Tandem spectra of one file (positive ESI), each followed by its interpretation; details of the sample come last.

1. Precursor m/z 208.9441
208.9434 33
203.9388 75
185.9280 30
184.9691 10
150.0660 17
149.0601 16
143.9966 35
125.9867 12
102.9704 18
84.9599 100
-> Likely inorganic or metal-containing ion. RT = 6 s

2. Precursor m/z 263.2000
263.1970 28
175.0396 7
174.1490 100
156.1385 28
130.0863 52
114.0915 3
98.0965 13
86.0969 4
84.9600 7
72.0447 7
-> Low-mass fragments fit 98.0965 C6H12N+. Formula: undetermined. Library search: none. RT = 35 s

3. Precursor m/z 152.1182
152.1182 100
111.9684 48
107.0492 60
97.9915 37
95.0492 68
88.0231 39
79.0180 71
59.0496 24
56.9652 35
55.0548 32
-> Low-mass fragments fit 95.0492 C6H7O+, 55.0548 C4H7+. Formula: undetermined. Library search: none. RT = 37 s

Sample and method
Source given for the study: environmental samples
Mass spectrometer: Q Exactive
Preparation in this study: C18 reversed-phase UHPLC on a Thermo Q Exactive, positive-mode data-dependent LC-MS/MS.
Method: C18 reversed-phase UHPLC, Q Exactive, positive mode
Data set: EMP 500 Metabolomics
